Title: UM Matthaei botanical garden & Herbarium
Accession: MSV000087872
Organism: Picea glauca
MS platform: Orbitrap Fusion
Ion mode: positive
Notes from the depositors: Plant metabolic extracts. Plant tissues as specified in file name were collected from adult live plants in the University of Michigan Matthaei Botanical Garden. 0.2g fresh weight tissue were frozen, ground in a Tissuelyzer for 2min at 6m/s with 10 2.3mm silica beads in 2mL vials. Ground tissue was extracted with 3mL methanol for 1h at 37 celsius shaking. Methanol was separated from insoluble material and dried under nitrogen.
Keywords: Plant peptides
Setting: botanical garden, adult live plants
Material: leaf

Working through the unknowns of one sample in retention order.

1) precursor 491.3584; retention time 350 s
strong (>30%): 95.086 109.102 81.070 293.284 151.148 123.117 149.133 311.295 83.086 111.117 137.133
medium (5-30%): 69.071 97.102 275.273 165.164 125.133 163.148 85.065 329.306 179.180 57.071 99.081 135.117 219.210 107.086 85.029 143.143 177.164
Mass differences fit C6H10O5 to 329.306, C6H12O6 to 311.295. Tentative formulas, best first: C26H51O8+ 0.75. Top candidate: [M+H]+ of C26H50O8. If C26H51O8+: assigned ions: 329.306 C20H41O3+, 311.295 C20H39O2+, 293.284 C20H37O+, 219.210 C16H27+, 179.180 C13H23+, 177.164 C13H21+, 165.164 C12H21+, 163.148 C12H19+, 151.148 C11H19+, 149.133 C11H17+, 143.143 C9H19O+, 137.133 C10H17+, 135.117 C10H15+, 125.133 C9H17+, 123.117 C9H15+, 111.117 C8H15+, 109.102 C8H13+, 107.086 C8H11+, 99.081 C6H11O+, 97.102 C7H13+, 95.086 C7H11+, 85.065 C5H9O+, 85.029 C4H5O2+, 83.086 C6H11+, 81.070 C6H9+, 69.071 C5H9+, 57.071 C4H9+. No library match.

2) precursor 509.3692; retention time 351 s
strong (>30%): 293.284 95.086 [C7H11+] 109.102 [C8H13+] 151.148 [C11H19+] 81.071 [C6H9+] 123.117 [C9H15+] 149.133 [C11H17+] 311.294 [C20H39O2+ (loss of C6H14O7)] 275.273 [C20H35+] 137.132 [C10H17+] 111.117 [C8H15+] 165.164 [C12H21+] 83.086 [C6H11+]
medium (5-30%): 97.102 [C7H13+] 163.148 [C12H19+] 69.071 [C5H9+] 329.305 [C20H41O3+ (loss of C6H12O6)] 125.132 [C9H17+] 179.180 [C13H23+] 99.081 [C6H11O+] 219.211 [C16H27+] 143.143 [C9H19O+] 281.284 [C19H37O+] 135.117 [C10H15+] 249.257 [C18H33+] 177.164 [C13H21+] 107.086 [C8H11+] 57.071 [C4H9+]
Best ion formula, uncertain: C26H53O9+. Estimated probability 0.58.

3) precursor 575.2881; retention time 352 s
strong (>30%): 408.192 [C23H26N3O4+ (loss of C9H13NO2)] 438.203 [C24H28N3O5+ (loss of C8H11NO)]
medium (5-30%): 545.277 [C31H37N4O5+ (loss of CH2O)] 575.287 [precursor] 382.212 [C22H28N3O3+ (loss of C10H11NO3)] 315.134 [C17H19N2O4+] 420.192 [C24H26N3O4+ (loss of C8H13NO2)] 412.224 [C23H30N3O4+ (loss of C9H9NO2)] 245.092 [C13H13N2O3+] 413.219 [C22H29N4O4+ (loss of C10H10O2)]
weak (<5%): 269.175 [C15H25O4+] 334.861 285.125 [C16H17N2O3+] 438.143 438.261 195.137 149.132 271.108 334.898 164.107 97.029 177.127 83.050 127.039 85.029 395.206 129.897 284.115
Best ion formula, uncertain: C32H39N4O6+. Estimated probability 0.63.

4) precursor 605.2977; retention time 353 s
strong (>30%): 605.296 [precursor] 587.287 [C33H39N4O6+ (loss of H2O)]
medium (5-30%): 436.188 [C24H26N3O5+ (loss of C9H15NO2)] 450.205 468.213 [C25H30N3O6+ (loss of C8H11NO)] 334.800 573.267 373.143 122.097 [C8H12N+]
weak (<5%): 334.764 172.835 94.117 127.881 470.709 68.020 50.081
Likely formula C33H40N4O7 ([M+H]+, ion C33H41N4O7+). Class: Tetrapyrroles and derivatives. Estimated probability 0.87.
Ranked candidates for C33H40N4O7 [M+H]+: Phycoviolobilin, CCC1=C(C)C(=CC2=NC(=Cc3[nH]c(CC4NC(=O)C(C)=C4C(C)O)c(C)c3CCC(=O)O)C(CCC(=O)O)=C2C)NC1=O (0.30); C=CC1=C(C)C(CC2NC(=Cc3[nH]c(C=C4NC(=O)C(C)C4C4CO4)c(C)c3CCC(=O)O)C(CCC(=O)O)=C2C)NC1=O (0.03); other (0.67)

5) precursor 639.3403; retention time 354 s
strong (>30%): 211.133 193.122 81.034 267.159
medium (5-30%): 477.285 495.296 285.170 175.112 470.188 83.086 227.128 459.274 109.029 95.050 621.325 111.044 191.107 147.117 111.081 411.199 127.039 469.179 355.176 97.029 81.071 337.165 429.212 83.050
Fragments with one fitting formula: 147.117 C11H15+, 127.039 C6H7O3+, 111.081 C7H11O+, 111.044 C6H7O2+, 109.029 C6H5O2+, 97.029 C5H5O2+, 95.050 C6H7O+, 83.086 C6H11+, 83.050 C5H7O+, 81.071 C6H9+, 81.034 C5H5O+. Tentative formulas, best first: C33H51O12+ 0.16. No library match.

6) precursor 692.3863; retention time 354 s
strong (>30%): 211.133 [C12H19O3+] 285.170 [C15H25O5+] 193.122 [C12H17O2+] 495.295 [C27H43O8+ (loss of C6H15NO6)] 267.159 [C15H23O4+]
medium (5-30%): 477.285 459.274 334.860 175.113 [C12H15O+] 81.034 [C5H5O+] 157.102 [C12H13+] 83.086 [C6H11+] 95.050 [C6H7O+] 670.448 260.054
weak (<5%): 85.029 [C4H5O2+]
Probably MGDG 24:4;O4, C33H54O14, as [M+NH4]+. Estimated probability 0.80.

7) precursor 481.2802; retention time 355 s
strong (>30%): 123.117 [C9H15+] 169.122 [C10H17O2+] 151.112 [C10H15O+]
medium (5-30%): 295.154 [C16H23O5+ (loss of C10H18O3)] 313.165 [C16H25O6+ (loss of C10H16O2)]
weak (<5%): 81.070 [C6H9+] 301.217 [C20H29O2+ (loss of C6H12O6)] 107.086 109.102 133.101 481.282 [precursor] 121.102 67.055 85.029 95.086 127.039
Best ion formula, uncertain: C26H41O8+. Another ion of the same compound would help confirm this. Estimated probability 0.54.

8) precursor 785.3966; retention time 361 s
strong (>30%): 443.279 [C27H39O5+] 461.289 [C27H41O6+] 351.232 [C24H31O2+]
medium (5-30%): 369.241 [C24H33O3+] 334.856 387.254 [C24H35O4+] 333.221 [C24H29O+] 85.029 [C4H5O2+] 425.270 [C27H37O4+] 145.050 [C6H9O4+] 91.039 [C3H7O3+] 670.455 334.894 97.029 [C5H5O2+] 131.085 [C10H11+] 271.168 746.385 143.086 [C11H11+] 127.039 [C6H7O3+] 579.924 595.631 301.127 141.070 [C11H9+] 169.102 [C13H13+] 163.060 [C6H11O5+] 209.132 [C16H17+] 125.096 [C8H13O+] 520.681
Best ion formula, uncertain: C39H61O16+. Class: Steroids and steroid derivatives. Estimated probability 0.82.

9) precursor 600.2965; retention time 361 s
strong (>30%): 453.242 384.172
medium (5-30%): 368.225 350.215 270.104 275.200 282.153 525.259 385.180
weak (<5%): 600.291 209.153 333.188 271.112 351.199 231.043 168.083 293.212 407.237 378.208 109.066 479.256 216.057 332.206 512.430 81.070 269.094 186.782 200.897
Best ion formula, uncertain: C27H47NNaO12+. Another ion of the same compound would help confirm this.

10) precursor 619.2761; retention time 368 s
strong (>30%): 122.097 [C8H12N+]
medium (5-30%): 261.087 [C13H13N2O4+] 181.097 [C9H13N2O2+] 470.194 [C24H28N3O7+ (loss of C9H11NO)] 307.127 150.091 [C9H12NO+] 464.180 [C25H26N3O6+ (loss of C8H13NO2)] 191.082 [C10H11N2O2+] 398.171 [C21H24N3O5+] 601.267 [C33H37N4O7+ (loss of H2O)] 164.071 [C9H10NO2+] 456.218 [C29H30NO4+ (loss of C4H9N3O4)] 454.193 [C31H24N3O+ (loss of C2H15NO7)]
weak (<5%): 438.203 [C24H28N3O5+ (loss of C9H11NO3)] 248.092 [C13H14NO4+] 272.092 [C15H14NO4+] 305.113 [C15H17N2O5+] 482.196 [C30H28NO5+ (loss of C3H11N3O3)] 555.267 428.218 436.188 527.268 463.449 351.143 165.994 422.909 257.986 170.173
Likely formula C33H38N4O8 ([M+H]+, ion C33H39N4O8+). Estimated probability 0.77.

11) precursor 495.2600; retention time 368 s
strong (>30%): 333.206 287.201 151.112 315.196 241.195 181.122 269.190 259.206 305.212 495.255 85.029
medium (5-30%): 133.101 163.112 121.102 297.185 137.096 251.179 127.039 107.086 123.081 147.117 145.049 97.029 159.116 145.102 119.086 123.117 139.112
Mass differences fit C6H10O5 to 333.206, C6H12O6 to 315.196. Tentative formulas, best first: C26H39O9+ 0.60. If C26H39O9+: peaks explained: 333.206 C20H29O4+, 315.196 C20H27O3+, 305.212 C19H29O3+, 297.185 C20H25O2+, 287.201 C19H27O2+, 269.190 C19H25O+, 259.206 C18H27O+, 251.179 C19H23+, 241.195 C18H25+, 181.122 C11H17O2+, 163.112 C11H15O+, 159.116 C12H15+, 151.112 C10H15O+, 147.117 C11H15+, 145.102 C11H13+, 145.049 C6H9O4+, 139.112 C9H15O+, 137.096 C9H13O+, 133.101 C10H13+, 127.039 C6H7O3+, 123.117 C9H15+, 123.081 C8H11O+, 121.102 C9H13+, 119.086 C9H11+, 107.086 C8H11+, 97.029 C5H5O2+, 85.029 C4H5O2+. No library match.

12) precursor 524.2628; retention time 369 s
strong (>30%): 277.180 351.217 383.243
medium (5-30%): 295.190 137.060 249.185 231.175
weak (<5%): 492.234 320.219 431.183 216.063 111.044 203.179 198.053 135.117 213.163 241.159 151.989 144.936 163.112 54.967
Mass differences fit C2H8NO4P to 383.243. Tentative formulas, best first: C23H43NO10P+ 0.27. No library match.

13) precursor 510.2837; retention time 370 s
strong (>30%): 269.175 [C15H25O4+] 392.184 [C17H31NO7P+ (loss of C6H14O2)] 351.253 [C21H35O4+ (loss of C2H10NO5P)] 369.264 [C21H37O5+ (loss of C2H8NO4P)]
medium (5-30%): 333.242 [C21H33O3+ (loss of C2H12NO6P)] 277.217 [C18H29O2+] 99.081 [C6H11O+] 149.132 [C11H17+] 374.173 195.138 [C12H19O2+] 151.111 [C10H15O+] 81.071 [C6H9+] 474.261 [C23H41NO7P+ (loss of 2 H2O)] 238.180 [C14H24NO2+] 71.086 [C5H11+] 241.194 [C18H25+] 259.205 [C18H27O+] 135.117 [C10H15+] 220.169 [C14H22NO+] 161.132 [C12H17+] 334.842 93.070 [C7H9+] 334.884 251.165 [C15H23O3+] 177.128 [C12H17O+] 95.086 [C7H11+] 179.143 [C12H19O+] 320.260 [C20H34NO2+ (loss of C3H11O7P)]
Best ion formula, uncertain: C23H45NO9P+. Estimated probability 0.50.

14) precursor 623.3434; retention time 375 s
strong (>30%): 137.133 [C10H17+] 155.143 [C10H19O+]
medium (5-30%): 623.342 [precursor] 211.132 [C12H19O3+] 81.071 [C6H9+] 193.123 [C12H17O2+] 95.086 [C7H11+] 81.034 [C5H5O+] 149.133 [C11H17+] 461.290 [C27H41O6+ (loss of C6H10O5)] 93.070 [C7H9+] 267.159 [C15H23O4+] 269.175 [C15H25O4+] 127.039 [C6H7O3+] 83.086 [C6H11+] 109.029 [C6H5O2+] 107.086 [C8H11+]
weak (<5%): 503.300 [C29H43O7+ (loss of C4H8O4)] 121.102 [C9H13+] 605.409 97.029 [C5H5O2+] 67.055 [C5H7+] 69.034 [C4H5O+] 111.045 [C6H7O2+] 79.055 410.294 620.356 195.139
Best ion formula, uncertain: C33H51O11+. Estimated probability 0.64.

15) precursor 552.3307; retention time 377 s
strong (>30%): 184.073 [C5H15NO4P+] 104.107 [C5H14NO+]
medium (5-30%): 552.330 [precursor] 452.241 [C20H39NO8P+ (loss of C6H12O)] 534.318 [C26H49NO8P+ (loss of H2O)] 86.097 [C5H12N+] 334.868
weak (<5%): 334.827 60.082 328.929 258.111 312.964 344.949 230.125 279.016 82.921 59.056 83.951
A weak lead: LPC 18:2;O2, C26H50NO9P, [M+H]+. Estimated probability 0.90.
